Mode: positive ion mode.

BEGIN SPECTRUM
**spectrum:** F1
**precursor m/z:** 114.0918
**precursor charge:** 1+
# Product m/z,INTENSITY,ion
55.0551,31,C4H7+ (C2H5NO lost)
58.0660,26,C3H8N+ (C3H4O lost)
59.0499,30,C3H7O+ (C3H5N lost)
68.0502,77,C4H6N+ (C2H6O lost)
69.0706,133,C5H9+ (CH3NO lost)
72.9379,145,
79.0549,59,C6H7+ (H2O + NH3 lost)
86.0606,23,C4H8NO+ (C2H4 lost)
86.0719,31,
87.0446,31,
90.9484,64,
91.0578,42,
96.0811,54,C6H10N+ (H2O lost)
114.0917,999,precursor
END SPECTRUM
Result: Likely formula C6H11NO ([M+H]+, ion C6H12NO+). (p = 0.85). Elutes at 4.7 min.
Candidates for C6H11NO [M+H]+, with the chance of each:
- Caprolactam, OC1=NCCCCC1: 46%
- none of these: 54%

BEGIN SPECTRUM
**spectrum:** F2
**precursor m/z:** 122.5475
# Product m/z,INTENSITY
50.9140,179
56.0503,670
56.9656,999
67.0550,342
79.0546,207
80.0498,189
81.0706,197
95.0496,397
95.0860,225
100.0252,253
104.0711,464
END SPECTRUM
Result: No annotation. Elutes at 4.7 min.

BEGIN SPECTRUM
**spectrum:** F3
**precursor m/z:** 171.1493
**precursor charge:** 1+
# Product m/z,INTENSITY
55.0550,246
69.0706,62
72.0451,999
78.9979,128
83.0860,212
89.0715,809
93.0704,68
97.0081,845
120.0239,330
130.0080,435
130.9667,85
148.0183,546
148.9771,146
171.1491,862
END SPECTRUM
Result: Likely formula C9H18N2O ([M+H]+, ion C9H19N2O+). Elutes at 4.7 min.

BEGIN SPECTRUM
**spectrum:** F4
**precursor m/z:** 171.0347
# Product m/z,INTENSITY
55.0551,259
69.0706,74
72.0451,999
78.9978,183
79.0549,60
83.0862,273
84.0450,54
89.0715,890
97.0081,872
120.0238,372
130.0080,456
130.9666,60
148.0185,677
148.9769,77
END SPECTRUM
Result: By mass alone: 84.0450 C4H6NO+, 55.0551 C4H7+. Elutes at 4.7 min.

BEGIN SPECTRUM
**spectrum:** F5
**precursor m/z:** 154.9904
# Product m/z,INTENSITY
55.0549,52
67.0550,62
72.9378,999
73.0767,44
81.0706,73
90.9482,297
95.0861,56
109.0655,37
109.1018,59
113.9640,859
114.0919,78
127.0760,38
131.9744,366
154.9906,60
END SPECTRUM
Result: Likely inorganic or metal-containing ion. (p = 0.80). Elutes at 4.8 min.

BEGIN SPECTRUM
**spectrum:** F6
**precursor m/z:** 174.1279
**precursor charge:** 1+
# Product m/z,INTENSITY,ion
55.0549,100,C4H7+
57.0707,50,C4H9+
69.0706,68,C5H9+
83.0862,171,C6H11+ (C6H5N lost)
86.0968,63,C5H12N+ (C7H4 lost)
111.0807,98,
118.0654,94,C8H8N+ (C4H8 lost)
128.1072,120,
132.0811,176,C9H10N+ (C3H6 lost)
139.0755,196,
146.0600,52,
156.1022,189,
159.1039,60,C11H13N+•
174.1275,999,precursor
END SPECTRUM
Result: Tentative composition C12H16N+. (p = 0.87). Elutes at 4.8 min.
Candidates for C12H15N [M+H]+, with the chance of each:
- 2,2,4-Trimethyl-1,2-dihydroquinoline, CC1=CC(C)(C)Nc2ccccc21: 13%
- none of these: 87%

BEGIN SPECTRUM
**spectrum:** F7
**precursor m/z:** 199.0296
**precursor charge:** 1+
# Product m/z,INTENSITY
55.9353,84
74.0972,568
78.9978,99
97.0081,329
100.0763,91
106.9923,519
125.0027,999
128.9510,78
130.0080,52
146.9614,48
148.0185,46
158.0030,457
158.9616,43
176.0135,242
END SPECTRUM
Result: Not annotated. Elutes at 4.8 min.

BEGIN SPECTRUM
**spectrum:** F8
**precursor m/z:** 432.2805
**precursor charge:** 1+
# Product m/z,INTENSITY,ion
53.8997,23,
87.0446,65,C4H7O2+
89.0603,999,C4H9O2+
133.0861,249,C6H13O3+
177.1122,28,
415.2534,705,C18H39O10+ (NH3 lost)
432.2803,582,precursor
END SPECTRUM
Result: Likely Nonaethylene glycol, OCCOCCOCCOCCOCCOCCOCCOCCOCCO (C18H38O10, [M+NH4]+). Likely class: Organooxygen compounds. (p = 0.86). Elutes at 4.9 min.
Candidates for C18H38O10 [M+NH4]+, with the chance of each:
- Nonaethylene glycol, OCCOCCOCCOCCOCCOCCOCCOCCOCCO: 86%
- none of these: 14%

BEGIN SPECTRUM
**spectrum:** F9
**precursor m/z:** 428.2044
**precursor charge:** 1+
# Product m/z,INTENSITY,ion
53.9722,47,
60.0815,172,C3H10N+
86.0971,417,C5H12N+
125.0001,139,C2H6O4P+
184.0733,999,C5H15NO4P+
428.2040,525,precursor
END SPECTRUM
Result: A weak lead: LPC 9:1;O2, C17H34NO9P, [M+H]+. (p = 0.61). Elutes at 4.9 min.

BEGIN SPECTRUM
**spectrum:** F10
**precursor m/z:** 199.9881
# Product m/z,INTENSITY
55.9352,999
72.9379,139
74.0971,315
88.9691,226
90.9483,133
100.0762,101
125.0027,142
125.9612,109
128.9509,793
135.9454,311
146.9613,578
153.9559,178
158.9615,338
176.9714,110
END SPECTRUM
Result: Likely inorganic or metal-containing ion. (p = 0.80). Elutes at 5.0 min.

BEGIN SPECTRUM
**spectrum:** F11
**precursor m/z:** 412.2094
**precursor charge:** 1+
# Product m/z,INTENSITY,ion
60.0816,192,C3H10N+
67.0551,64,C5H7+
71.0738,58,
86.0971,593,C5H12N+
98.9847,32,
104.1076,45,C5H14NO+
109.1016,47,C8H13+
125.0000,260,C2H6O4P+
184.0734,999,C5H15NO4P+
412.2092,446,precursor
END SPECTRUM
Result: A weak lead: LPC 9:1;O, C17H34NO8P, [M+H]+. (p = 0.74). Elutes at 5.0 min.

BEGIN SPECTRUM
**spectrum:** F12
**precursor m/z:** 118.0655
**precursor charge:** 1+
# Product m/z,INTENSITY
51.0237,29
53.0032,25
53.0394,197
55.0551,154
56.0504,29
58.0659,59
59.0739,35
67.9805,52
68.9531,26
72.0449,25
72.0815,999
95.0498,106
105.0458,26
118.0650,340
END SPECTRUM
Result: Ion formula C8H8N+; adduct and structure open. Some main peaks are unassigned, so the spectrum may be mixed. Elutes at 5.0 min.

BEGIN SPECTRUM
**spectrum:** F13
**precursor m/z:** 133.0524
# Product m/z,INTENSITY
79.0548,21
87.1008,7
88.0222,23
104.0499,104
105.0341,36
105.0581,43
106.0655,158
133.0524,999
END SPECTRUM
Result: Losses from the precursor: CO to 105.0581. By mass alone: 104.0499 C7H6N+, 79.0548 C6H7+. Elutes at 5.0 min.

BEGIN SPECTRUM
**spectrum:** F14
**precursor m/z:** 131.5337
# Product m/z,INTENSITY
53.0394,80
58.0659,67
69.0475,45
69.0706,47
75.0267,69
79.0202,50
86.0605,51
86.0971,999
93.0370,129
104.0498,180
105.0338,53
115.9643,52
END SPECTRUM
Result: Unassigned. Elutes at 5.0 min.

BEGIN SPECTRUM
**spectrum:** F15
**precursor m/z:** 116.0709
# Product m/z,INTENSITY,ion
57.0707,37,
60.0452,373,C2H6NO+ (C3H4O lost)
70.0659,999,C4H8N+ pyrrolinium (proline/pyrrolidine immonium)
72.0448,22,
88.0762,99,C4H10NO+ (CO lost)
93.0373,38,
98.0968,29,
116.0709,205,precursor
END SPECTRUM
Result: Likely Proline, O=C(O)C1CCCN1 (C5H9NO2, [M+H]+). Likely class: Carboxylic acids and derivatives. (p = 0.85). Elutes at 5.1 min.
Candidates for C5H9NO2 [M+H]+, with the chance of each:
- Proline, O=C(O)C1CCCN1: 85%
- none of these: 15%

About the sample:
Organism or sample type: Mus musculus
MS platform: Q Exactive
Preparation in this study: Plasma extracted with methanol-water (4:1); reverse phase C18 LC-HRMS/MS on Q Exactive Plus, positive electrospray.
Strain: C57Bl/6j
Health: healthy
Method: C18 positive, Q Exactive Plus
Treatment: prebiotic
Extract: methanol-water (4:1)
Material: blood plasma
Title: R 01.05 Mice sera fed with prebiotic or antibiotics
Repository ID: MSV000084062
